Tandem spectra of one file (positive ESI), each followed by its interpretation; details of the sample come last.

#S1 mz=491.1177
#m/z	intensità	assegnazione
55.0550	3.2
69.0342	61.0	C4H5O+
71.0499	5.5	C4H7O+
83.0497	15.7	C5H7O+
85.0290	5.9	C4H5O2+
111.0443	17.8	C6H7O2+
129.0546	37.5	C6H9O3+
137.0233	2.6
153.0180	3.1
165.0182	2.1
189.0756	12.8	C8H13O5+
229.0494	3.5
257.0438	2.6
303.0494	100.0	C15H11O7+
304.0526	2.5
Result: Tentatively CC(=O)OC1C(C)OC(Oc2c(-c3ccc(O)c(O)c3)oc3cc(O)cc(O)c3c2=O)C(O)C1O or a related isomer (C23H22O12, [M+H]+). Likely class: Flavonoids. Estimated probability 0.52. Collision energy 27.5.
Candidates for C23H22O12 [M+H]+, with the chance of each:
CC(=O)OC1C(C)OC(Oc2c(-c3ccc(O)c(O)c3)oc3cc(O)cc(O)c3c2=O)C(O)C1O 0.35
something else 0.65

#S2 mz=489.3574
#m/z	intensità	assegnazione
67.0549	38.9	C5H7+
79.0548	45.7	C6H7+
81.0705	63.6	C6H9+
91.0546	37.8	C7H7+
93.0703	75.4	C7H9+
95.0859	83.1	C7H11+
105.0702	64.9	C8H9+
107.0858	77.7	C8H11+
119.0856	75.8	C9H11+
121.1012	49.6	C9H13+
133.1011	52.6	C10H13+
135.1167	37.5	C10H15+
145.1010	70.6	C11H13+
147.1166	43.3	C11H15+
187.1479	47.2	C14H19+
203.1793	50.8	C15H23+
205.1585	100.0	C14H21O+
227.1274	53.6	C12H19O4+
Result: Ion C30H49O5+, likely [M+H]+ of C30H48O5; structure open. Likely class: Prenol lipids. Estimated probability 0.97. Collision energy 27.5.
Candidates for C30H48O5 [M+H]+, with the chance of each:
euscaphic acid, CC1CCC2(C(=O)O)CCC3(C)C(=CCC4C5(C)CC(O)C(O)C(C)(C)C5CCC43C)C2C1(C)O 0.11
Asiatic Acid, CC1CCC2(C(=O)O)CCC3(C)C(=CCC4C5(C)CC(O)C(O)C(C)(CO)C5CCC43C)C2C1C 0.09
CC1CC(C(=O)O)C2CCC3(C)C(=CCC4C5(C)CC(O)C(O)C(C)(CO)C5CCC43C)C2C1C 0.05
CC1CCC2(C(=O)O)CCC3(C)C(=CCC4C5(C)CCC(O)(O)C(C)(CO)C5CCC43C)C2C1C 0.03
arjunic acid, CC1(C)CCC2(C(=O)O)CCC3(C)C(=CCC4C5(C)CC(O)C(O)C(C)(C)C5CCC43C)C2C1O 0.03
something else 0.69

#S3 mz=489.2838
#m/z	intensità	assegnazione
55.0550	25.9	C4H7+
67.0549	56.8	C5H7+
79.0548	74.7	C6H7+
81.0340	24.7	C5H5O+
81.0704	49.4	C6H9+
83.0496	21.7	C5H7O+
91.0546	63.6	C7H7+
93.0703	65.3	C7H9+
95.0495	27.8	C6H7O+
95.0859	38.6	C7H11+
105.0701	42.4	C8H9+
107.0857	30.4	C8H11+
119.0855	32.1	C9H11+
145.1010	25.3	C11H13+
147.1165	27.0	C11H15+
163.1116	21.6	C11H15O+
207.1375	22.8	C13H19O2+
489.2829	100.0	C28H41O7+ precursor
Result: Best ion formula, uncertain: C28H41O7+. Estimated probability 0.81. Collision energy 27.5.

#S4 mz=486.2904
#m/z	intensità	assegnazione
57.0343	4.1	C3H5O+
61.0292	7.8	C2H5O2+
69.0342	16.2	C4H5O+
71.0498	2.2
73.0291	3.3
81.0341	6.8	C5H5O+
81.0705	2.2
85.0289	100.0	C4H5O2+
91.0395	5.5	C3H7O3+
95.0860	2.1
97.0288	26.3	C5H5O2+
99.0444	4.5	C5H7O2+
109.0286	8.3	C6H5O2+
127.0390	26.9	C6H7O3+
145.0494	55.6	C6H9O4+
163.0600	20.9	C6H11O5+
205.0134	2.4
Result: Tentatively CCCCCCCCCOC1OC(CO)C(OC2OC(CO)C(O)C(O)C2O)C(O)C1O or a related isomer (C21H40O11, [M+NH4]+). Likely class: Fatty Acyls. Estimated probability 0.51. Collision energy 27.5.
Candidates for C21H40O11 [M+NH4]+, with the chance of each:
CCCCCCCCCOC1OC(CO)C(OC2OC(CO)C(O)C(O)C2O)C(O)C1O 0.14
something else 0.86

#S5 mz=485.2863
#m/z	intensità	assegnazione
55.0550	4.8	C4H7+
57.0343	6.8	C3H5O+
57.0706	26.2	C4H9+
67.0549	7.4	C5H7+
69.0705	6.6	C5H9+
71.0862	22.8	C5H11+
81.0704	10.3	C6H9+
83.0861	6.0	C6H11+
85.1016	12.6	C6H13+
89.0602	17.1	C4H9O2+
95.0859	13.8	C7H11+
98.9845	6.0	H4O4P+
109.1012	6.7	C8H13+
121.0648	11.3	C8H9O+
133.0857	11.4	C6H13O3+
165.0909	6.5	C10H13O2+
291.2323	5.6	C19H31O2+
313.2730	100.0	C19H37O3+
Result: A weak lead: LPG 16:0, C22H45O9P, [M+H]+. Estimated probability 0.65. Collision energy 27.5.

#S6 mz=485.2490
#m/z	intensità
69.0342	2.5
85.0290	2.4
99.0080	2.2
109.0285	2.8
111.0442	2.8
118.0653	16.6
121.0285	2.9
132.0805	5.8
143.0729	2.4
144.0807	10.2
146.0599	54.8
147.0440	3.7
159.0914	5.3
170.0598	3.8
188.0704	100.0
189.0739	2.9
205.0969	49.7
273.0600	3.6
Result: Candidate ion formulas, none certain: C23H37N2O9+ (92% of fragment height). Assuming C23H37N2O9+: fragment formulas: 205.0969 C11H13N2O2+, 188.0704 C11H10NO2+, 159.0914 C10H11N2+, 146.0599 C9H8NO+, 144.0807 C10H10N+, 132.0805 C9H10N+, 118.0653 C8H8N+. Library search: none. Collision energy 27.5.

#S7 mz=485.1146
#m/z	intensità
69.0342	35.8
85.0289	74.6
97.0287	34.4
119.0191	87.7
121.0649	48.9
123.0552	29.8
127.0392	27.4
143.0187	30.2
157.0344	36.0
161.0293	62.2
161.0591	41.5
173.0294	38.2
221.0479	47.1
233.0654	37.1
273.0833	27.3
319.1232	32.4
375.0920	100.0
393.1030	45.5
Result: By mass alone: 127.0392 C6H7O3+, 123.0552 C6H7N2O+, 121.0649 C8H9O+, 97.0287 C5H5O2+, 85.0289 C4H5O2+, 69.0342 C4H5O+. No confident formula. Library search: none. Collision energy 27.5.

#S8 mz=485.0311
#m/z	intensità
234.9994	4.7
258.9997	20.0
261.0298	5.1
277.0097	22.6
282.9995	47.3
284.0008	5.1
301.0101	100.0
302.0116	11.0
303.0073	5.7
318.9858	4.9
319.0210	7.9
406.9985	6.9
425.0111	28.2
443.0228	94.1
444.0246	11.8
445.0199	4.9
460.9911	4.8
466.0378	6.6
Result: Losses from the precursor: C2H2O to 443.0228, C2H4O2 to 425.0111. No confident formula. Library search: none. Collision energy 27.5.

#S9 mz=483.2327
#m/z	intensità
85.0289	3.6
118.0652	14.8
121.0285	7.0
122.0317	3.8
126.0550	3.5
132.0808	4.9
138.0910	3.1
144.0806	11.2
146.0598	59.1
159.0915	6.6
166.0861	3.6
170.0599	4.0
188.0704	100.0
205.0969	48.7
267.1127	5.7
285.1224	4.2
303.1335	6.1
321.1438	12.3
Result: By mass alone: 159.0915 C10H11N2+, 144.0806 C10H10N+, 118.0652 C8H8N+. Candidate ion formulas, none certain: C23H35N2O9+ (93% of fragment height). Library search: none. Collision energy 27.5.

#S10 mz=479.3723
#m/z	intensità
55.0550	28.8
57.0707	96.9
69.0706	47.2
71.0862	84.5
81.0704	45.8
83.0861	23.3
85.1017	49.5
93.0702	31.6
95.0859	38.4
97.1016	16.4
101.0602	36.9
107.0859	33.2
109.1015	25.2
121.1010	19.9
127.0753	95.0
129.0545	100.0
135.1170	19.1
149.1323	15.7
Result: By mass alone: 149.1323 C11H17+, 135.1170 C10H15+, 129.0545 C6H9O3+, 127.0753 C7H11O2+, 121.1010 C9H13+, 109.1015 C8H13+, 107.0859 C8H11+, 101.0602 C5H9O2+, 97.1016 C7H13+, 95.0859 C7H11+, 93.0702 C7H9+, 85.1017 C6H13+, 83.0861 C6H11+, 81.0704 C6H9+, 71.0862 C5H11+, 69.0706 C5H9+. No confident formula. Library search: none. Collision energy 27.5.

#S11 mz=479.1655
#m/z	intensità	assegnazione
57.0342	2.2
61.0292	4.1	C2H5O2+
69.0342	13.5	C4H5O+
73.0290	2.1
81.0340	5.2	C5H5O+
85.0289	20.3	C4H5O2+
97.0287	10.3	C5H5O2+
109.0286	3.3
127.0388	4.8	C6H7O3+
145.0493	3.0
197.1074	2.4
225.1018	7.3	C14H13N2O+
253.0970	4.7	C15H13N2O2+
271.1074	6.9	C15H15N2O3+
299.1021	55.2	C16H15N2O4+
317.1126	100.0	C16H17N2O5+
318.1158	2.3
479.1653	29.3	C22H27N2O10+ precursor
Result: Ion C22H27N2O10+, likely [M+H]+ of C22H26N2O10; structure open. Estimated probability 0.73. Collision energy 27.5.

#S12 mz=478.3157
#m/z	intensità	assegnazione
67.0550	24.2	C5H7+
81.0705	40.9	C6H9+
93.0703	35.8	C7H9+
95.0860	38.0	C7H11+
105.0702	34.8	C8H9+
107.0857	31.8	C8H11+
109.1013	26.5	C8H13+
119.0856	26.7	C9H11+
131.0855	26.1	C10H11+
133.1011	26.6	C10H13+
143.0855	22.6	C11H11+
145.1010	27.2	C11H13+
157.1012	30.5	C12H13+
159.1166	29.9	C12H15+
171.1166	21.5	C13H15+
325.2158	67.1
343.2263	100.0	C22H31O3+
383.2579	32.8	C25H35O3+ loss of C2H9NO3
Result: Best ion formula, uncertain: C27H44NO6+. Estimated probability 0.83. Collision energy 27.5.

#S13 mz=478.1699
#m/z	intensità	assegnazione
91.0546	6.2	C7H7+
119.0491	16.9	C8H7O+
147.0438	100.0	C9H7O2+
Result: Ion C23H28NO10+, likely [M+NH4]+ of C23H24O10; structure open. Estimated probability 0.73. Collision energy 27.5.

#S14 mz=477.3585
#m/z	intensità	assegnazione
55.0550	6.5	C4H7+
67.0549	9.8	C5H7+
69.0706	5.8	C5H9+
79.0548	7.2	C6H7+
81.0341	6.1	C5H5O+
81.0704	10.2	C6H9+
83.0861	4.4	C6H11+
91.0546	6.4	C7H7+
93.0703	6.0	C7H9+
95.0859	4.8	C7H11+
105.0702	5.2	C8H9+
107.0857	4.4	C8H11+
109.1014	6.9	C8H13+
119.0856	5.8	C9H11+
137.0959	11.1	C9H13O+
165.0909	100.0	C10H13O2+
385.2367	8.5
459.2734	9.1
Result: Ion C29H49O5+, likely [M+H]+ of C29H48O5; structure open. Likely class: Prenol lipids. Estimated probability 0.84. Collision energy 27.5.

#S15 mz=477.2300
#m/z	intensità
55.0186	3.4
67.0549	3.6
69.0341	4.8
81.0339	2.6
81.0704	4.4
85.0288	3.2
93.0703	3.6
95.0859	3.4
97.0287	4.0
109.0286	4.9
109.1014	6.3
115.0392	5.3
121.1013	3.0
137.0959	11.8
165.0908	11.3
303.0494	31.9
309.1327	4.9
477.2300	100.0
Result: By mass alone: 137.0959 C9H13O+, 121.1013 C9H13+, 115.0392 C5H7O3+, 109.1014 C8H13+, 109.0286 C6H5O2+, 97.0287 C5H5O2+, 95.0859 C7H11+, 93.0703 C7H9+, 85.0288 C4H5O2+, 81.0704 C6H9+, 81.0339 C5H5O+, 69.0341 C4H5O+, 67.0549 C5H7+. No confident formula. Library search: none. Collision energy 27.5.
